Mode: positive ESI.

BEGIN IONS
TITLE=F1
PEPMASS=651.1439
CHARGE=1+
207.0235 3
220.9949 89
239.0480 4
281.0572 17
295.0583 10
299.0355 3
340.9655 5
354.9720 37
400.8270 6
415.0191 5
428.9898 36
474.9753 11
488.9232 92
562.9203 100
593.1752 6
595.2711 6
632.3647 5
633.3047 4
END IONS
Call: Reads as siloxane background ion. This scan alone may not settle the call. Estimated probability 0.93. Elutes at 900 s.

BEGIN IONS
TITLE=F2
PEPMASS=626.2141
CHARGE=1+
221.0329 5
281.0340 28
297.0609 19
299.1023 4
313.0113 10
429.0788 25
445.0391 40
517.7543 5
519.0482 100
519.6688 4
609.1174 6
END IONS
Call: Reads as siloxane background ion. This scan alone may not settle the call. Estimated probability 0.93. Elutes at 935 s.

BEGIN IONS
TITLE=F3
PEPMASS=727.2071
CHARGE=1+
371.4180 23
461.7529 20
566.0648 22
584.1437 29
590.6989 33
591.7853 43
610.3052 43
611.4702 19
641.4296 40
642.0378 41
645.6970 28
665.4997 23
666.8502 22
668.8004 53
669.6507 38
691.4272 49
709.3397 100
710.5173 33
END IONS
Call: Best ion formula, uncertain: C32H39O19+. Some main peaks are unassigned, so the spectrum may be mixed. Elutes at 954 s.

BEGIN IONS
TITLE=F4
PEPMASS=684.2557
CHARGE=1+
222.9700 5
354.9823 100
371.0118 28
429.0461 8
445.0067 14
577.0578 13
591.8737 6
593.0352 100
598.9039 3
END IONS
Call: Reads as siloxane background ion. This scan alone may not settle the call. Estimated probability 0.93. Elutes at 976 s.

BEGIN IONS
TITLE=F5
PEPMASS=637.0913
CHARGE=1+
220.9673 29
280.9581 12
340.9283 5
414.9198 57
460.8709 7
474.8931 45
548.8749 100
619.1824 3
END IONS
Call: Reads as siloxane background ion. This scan alone may not settle the call. Estimated probability 0.93. Elutes at 980 s.

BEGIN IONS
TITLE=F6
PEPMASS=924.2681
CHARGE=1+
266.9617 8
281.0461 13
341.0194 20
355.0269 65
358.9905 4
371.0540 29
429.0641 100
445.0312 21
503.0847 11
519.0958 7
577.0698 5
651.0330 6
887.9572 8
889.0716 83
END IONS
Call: Reads as siloxane background ion. This scan alone may not settle the call. Estimated probability 0.93. Elutes at 1031 s.

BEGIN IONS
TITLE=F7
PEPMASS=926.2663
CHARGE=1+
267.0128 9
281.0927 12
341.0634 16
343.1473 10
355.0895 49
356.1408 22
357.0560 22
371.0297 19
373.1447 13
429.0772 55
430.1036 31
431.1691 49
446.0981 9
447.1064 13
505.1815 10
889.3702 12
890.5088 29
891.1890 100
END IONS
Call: Reads as siloxane background ion. This scan alone may not settle the call. Estimated probability 0.92. Elutes at 1032 s.

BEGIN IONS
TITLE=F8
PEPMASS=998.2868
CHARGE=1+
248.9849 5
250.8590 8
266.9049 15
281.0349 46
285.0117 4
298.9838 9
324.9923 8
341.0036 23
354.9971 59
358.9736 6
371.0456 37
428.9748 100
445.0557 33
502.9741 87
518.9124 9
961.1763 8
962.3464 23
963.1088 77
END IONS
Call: Reads as siloxane background ion. This scan alone may not settle the call. Estimated probability 0.92. Elutes at 1122 s.

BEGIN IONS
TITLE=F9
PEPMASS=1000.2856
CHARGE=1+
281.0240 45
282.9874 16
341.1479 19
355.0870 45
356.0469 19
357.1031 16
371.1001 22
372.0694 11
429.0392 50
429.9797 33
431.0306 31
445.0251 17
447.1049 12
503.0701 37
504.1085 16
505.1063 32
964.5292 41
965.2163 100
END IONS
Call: Reads as siloxane background ion. This scan alone may not settle the call. Estimated probability 0.89. Elutes at 1122 s.

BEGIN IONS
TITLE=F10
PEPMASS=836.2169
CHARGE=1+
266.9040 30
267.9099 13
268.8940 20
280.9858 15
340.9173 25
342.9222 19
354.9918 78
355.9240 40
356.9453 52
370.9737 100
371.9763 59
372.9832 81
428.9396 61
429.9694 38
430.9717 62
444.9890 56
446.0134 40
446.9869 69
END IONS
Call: Reads as siloxane background ion. This scan alone may not settle the call. Estimated probability 0.93. Elutes at 1154 s.

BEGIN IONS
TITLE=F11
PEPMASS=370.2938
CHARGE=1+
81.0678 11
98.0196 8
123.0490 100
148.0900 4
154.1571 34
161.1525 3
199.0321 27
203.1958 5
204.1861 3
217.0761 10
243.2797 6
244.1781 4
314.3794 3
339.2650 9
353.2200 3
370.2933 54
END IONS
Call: Best ion formula, uncertain: C21H40NO4+. Some main peaks are unassigned, so the spectrum may be mixed. Elutes at 1190 s.

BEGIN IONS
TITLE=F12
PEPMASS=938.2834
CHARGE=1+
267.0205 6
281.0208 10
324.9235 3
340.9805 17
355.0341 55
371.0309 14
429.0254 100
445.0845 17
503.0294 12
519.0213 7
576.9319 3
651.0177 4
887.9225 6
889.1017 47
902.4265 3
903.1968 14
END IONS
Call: Reads as siloxane background ion. This scan alone may not settle the call. Estimated probability 0.93. Elutes at 1200 s.

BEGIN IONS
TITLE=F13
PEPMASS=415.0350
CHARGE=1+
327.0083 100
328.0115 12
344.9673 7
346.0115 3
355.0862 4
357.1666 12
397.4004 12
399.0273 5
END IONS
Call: Reads as inorganic or metal-containing ion. This scan alone may not settle the call. Estimated probability 0.78. Elutes at 1210 s.

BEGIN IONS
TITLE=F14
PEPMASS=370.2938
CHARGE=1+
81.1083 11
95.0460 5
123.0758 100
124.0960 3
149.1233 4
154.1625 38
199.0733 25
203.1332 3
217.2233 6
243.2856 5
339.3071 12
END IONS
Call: Best ion formula, uncertain: C21H40NO4+. Some main peaks are unassigned, so the spectrum may be mixed. Elutes at 1224 s.

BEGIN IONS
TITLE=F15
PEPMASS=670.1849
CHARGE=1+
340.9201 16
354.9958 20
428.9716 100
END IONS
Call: Reads as siloxane background ion. This scan alone may not settle the call. Estimated probability 0.93. Elutes at 1250 s.

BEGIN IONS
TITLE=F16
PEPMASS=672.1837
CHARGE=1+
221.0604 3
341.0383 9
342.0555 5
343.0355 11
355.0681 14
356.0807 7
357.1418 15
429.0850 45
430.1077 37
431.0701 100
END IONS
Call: Reads as siloxane background ion. This scan alone may not settle the call. Estimated probability 0.92. Elutes at 1251 s.

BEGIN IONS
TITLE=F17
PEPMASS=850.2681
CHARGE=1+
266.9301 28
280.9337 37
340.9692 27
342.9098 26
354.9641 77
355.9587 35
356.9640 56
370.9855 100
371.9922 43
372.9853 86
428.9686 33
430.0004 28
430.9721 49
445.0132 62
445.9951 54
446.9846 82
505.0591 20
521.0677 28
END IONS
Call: Reads as siloxane background ion. This scan alone may not settle the call. Estimated probability 0.93. Elutes at 1257 s.

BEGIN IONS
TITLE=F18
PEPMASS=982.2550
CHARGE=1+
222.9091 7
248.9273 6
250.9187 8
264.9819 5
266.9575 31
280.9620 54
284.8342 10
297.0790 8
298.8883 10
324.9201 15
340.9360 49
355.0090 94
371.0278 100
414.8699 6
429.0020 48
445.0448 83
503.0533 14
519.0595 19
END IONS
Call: Reads as siloxane background ion. This scan alone may not settle the call. Estimated probability 0.93. Elutes at 1300 s.

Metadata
MS platform: LTQ Velos ETD
Run type: blank
Method: LC-MS/MS lipidomics positive mode
Study: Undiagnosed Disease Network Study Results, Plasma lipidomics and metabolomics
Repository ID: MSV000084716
